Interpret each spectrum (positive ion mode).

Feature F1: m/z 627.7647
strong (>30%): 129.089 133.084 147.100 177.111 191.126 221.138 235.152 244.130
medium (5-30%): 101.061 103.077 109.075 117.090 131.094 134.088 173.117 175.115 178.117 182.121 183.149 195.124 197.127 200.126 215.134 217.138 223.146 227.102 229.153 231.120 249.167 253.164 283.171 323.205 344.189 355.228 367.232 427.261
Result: By mass alone: 173.117 C9H17O3+, 109.075 C6H9N2+. No formula scored well. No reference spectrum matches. Elutes at 437 s.

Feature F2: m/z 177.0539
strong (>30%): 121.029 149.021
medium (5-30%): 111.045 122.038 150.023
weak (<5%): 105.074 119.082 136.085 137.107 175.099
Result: Best ion formula, uncertain: C10H9O3+. This spectrum alone may not be enough to confirm it. Much of the strong signal is not assigned to this ion. Elutes at 439 s.

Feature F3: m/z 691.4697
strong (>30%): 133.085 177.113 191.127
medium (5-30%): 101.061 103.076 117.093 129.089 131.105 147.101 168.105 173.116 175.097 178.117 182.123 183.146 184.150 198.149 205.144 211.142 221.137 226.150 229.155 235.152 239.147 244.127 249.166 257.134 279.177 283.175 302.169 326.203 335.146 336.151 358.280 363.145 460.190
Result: By mass alone: 147.101 C7H15O3+. No formula scored well. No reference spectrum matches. Elutes at 442 s.

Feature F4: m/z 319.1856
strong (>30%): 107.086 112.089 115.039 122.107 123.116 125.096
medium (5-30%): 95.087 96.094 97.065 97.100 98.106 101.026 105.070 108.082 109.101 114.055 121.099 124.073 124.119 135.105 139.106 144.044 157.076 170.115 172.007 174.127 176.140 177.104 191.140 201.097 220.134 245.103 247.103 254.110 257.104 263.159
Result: Likely formula C14H23NO6 ([M+NH4]+, ion C14H27N2O6+). This ion alone may not settle the call. Elutes at 459 s.
Peaks:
m/z 97.065 C6H9O+
m/z 97.100 C7H13+
m/z 105.070 C8H9+
m/z 107.086 C8H11+
m/z 109.101 C8H13+
m/z 114.055 C5H8NO2+
m/z 115.039 C5H7O3+
m/z 123.116 C9H15+ (C5H12N2O6 lost)
m/z 125.096 C8H13O+ (C6H14N2O5 lost)
m/z 144.044 C9H6NO+ (C5H21NO5 lost)
m/z 157.076 C10H9N2+ (C4H18O6 lost)
m/z 174.127 C12H16N+ (C2H11NO6 lost)
m/z 263.159 C11H23N2O5+ (C3H4O lost)

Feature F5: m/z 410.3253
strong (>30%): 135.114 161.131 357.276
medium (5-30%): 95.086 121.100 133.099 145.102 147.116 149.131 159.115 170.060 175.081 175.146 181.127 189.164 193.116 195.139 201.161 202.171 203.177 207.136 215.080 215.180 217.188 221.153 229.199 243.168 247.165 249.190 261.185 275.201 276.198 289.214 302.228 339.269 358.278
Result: Ion formula C24H44NO4+; adduct and structure open. A better scan would help confirm this. Elutes at 485 s.

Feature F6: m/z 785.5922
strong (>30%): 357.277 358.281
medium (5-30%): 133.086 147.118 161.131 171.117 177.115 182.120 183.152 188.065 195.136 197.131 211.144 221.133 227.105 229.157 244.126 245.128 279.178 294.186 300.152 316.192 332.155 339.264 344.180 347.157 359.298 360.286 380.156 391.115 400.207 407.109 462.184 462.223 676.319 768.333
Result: Best ion formula, uncertain: C48H81O8+. Elutes at 486 s.
Peaks:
m/z 197.131 C15H17+
m/z 221.133 C17H17+
m/z 227.105 C15H15O2+
m/z 229.157 C16H21O+
m/z 344.180 C17H28O7+•
m/z 357.277 C24H37O2+

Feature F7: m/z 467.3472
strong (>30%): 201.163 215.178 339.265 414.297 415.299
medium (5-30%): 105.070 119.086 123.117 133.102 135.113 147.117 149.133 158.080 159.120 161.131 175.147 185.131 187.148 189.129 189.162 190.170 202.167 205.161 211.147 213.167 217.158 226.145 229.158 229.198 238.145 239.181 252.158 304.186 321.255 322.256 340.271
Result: [M+NH4]+ of C26H43NO5; probably Glycoursodeoxycholic acid, CC(CCC(=O)NCC(=O)O)C1CCC2C3C(O)CC4CC(O)CCC4(C)C3CCC12C or a near isomer. Class: Steroids and steroid derivatives. Elutes at 513 s.
Peaks:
m/z 105.070 C8H9+
m/z 119.086 C9H11+
m/z 123.117 C9H15+
m/z 149.133 C11H17+
m/z 158.080 C7H12NO3+
m/z 175.147 C13H19+
m/z 187.148 C14H19+
m/z 201.163 C15H21+
m/z 211.147 C16H19+
m/z 215.178 C16H23+
m/z 217.158 C15H21O+
m/z 229.158 C16H21O+
m/z 252.158 C14H22NO3+
m/z 321.255 C24H33+ (C2H14N2O5 lost)
m/z 339.265 C19H35N2O3+ (C7H12O2 lost)
m/z 414.297 C26H40NO3+ (2 H2O + NH3 lost)

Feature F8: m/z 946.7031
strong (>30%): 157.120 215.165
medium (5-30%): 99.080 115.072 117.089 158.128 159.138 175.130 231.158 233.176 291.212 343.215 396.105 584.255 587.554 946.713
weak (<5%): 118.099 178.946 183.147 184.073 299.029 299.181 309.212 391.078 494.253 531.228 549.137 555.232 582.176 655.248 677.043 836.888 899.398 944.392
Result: By mass alone: 159.138 C9H19O2+, 158.128 C7H16N3O+. No formula scored well. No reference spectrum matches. Elutes at 585 s.

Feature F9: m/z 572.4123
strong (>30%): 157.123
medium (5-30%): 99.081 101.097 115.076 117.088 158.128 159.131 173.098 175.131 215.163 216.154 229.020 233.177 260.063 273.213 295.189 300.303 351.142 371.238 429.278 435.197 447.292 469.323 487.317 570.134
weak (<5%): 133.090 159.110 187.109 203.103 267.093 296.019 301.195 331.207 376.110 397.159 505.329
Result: Best ion formula, uncertain: C31H58NO8+. A better scan would help confirm this. Elutes at 627 s.
Peaks:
m/z 157.123 C9H17O2+
m/z 215.163 C12H23O3+
m/z 233.177 C15H23NO+•
m/z 295.189 C17H27O4+
m/z 301.195 C23H25+
m/z 447.292 C23H43O8+ (C8H15N lost)

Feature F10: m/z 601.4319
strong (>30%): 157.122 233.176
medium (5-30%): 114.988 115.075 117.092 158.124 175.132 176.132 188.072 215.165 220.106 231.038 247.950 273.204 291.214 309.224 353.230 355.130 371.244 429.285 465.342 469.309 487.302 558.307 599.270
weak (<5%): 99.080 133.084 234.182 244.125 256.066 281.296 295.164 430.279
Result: By mass alone: 157.122 C9H17O2+, 115.075 C6H11O2+. No formula scored well. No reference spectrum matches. Elutes at 641 s.

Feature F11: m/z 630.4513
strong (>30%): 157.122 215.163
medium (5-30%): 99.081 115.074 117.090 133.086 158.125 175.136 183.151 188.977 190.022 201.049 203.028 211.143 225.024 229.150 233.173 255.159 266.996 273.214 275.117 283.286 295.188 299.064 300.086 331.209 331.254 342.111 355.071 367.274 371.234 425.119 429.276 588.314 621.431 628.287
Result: By mass alone: 133.086 C6H13O3+, 99.081 C6H11O+. No formula scored well. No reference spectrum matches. Elutes at 658 s.

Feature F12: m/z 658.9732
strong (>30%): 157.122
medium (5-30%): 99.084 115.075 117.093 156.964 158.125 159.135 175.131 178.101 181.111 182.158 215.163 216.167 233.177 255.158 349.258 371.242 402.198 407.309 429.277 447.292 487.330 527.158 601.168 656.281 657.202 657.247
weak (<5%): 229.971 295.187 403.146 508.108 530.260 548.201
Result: By mass alone: 157.122 C9H17O2+, 115.075 C6H11O2+. No formula scored well. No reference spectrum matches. Elutes at 679 s.

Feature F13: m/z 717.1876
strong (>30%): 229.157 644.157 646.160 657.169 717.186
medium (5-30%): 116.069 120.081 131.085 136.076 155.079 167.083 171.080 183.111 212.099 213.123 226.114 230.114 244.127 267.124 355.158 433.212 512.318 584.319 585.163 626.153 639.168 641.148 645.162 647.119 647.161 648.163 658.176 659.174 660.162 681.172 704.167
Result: Losses from the precursor: C2H4O2 to 657.169. By mass alone: 131.085 C10H11+, 120.081 C8H10N+, 116.069 C5H10NO2+. No formula scored well. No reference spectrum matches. Elutes at 790 s.

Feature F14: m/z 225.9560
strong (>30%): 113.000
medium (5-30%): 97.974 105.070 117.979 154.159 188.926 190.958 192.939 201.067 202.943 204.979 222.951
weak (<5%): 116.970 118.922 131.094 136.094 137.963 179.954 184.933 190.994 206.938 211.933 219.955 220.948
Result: Likely inorganic or metal-containing ion. Elutes at 807 s.

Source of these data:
Sample origin: Staphylococcus aureus
Mass spectrometer: maXis
Sample: strain: JE2; treatment: monoculture; method: C18 reversed phase, ESI positive, maXis Q-TOF; medium: BHI liquid medium; setting: anaerobic culture; material: culture supernatant XAD16 extract
Project: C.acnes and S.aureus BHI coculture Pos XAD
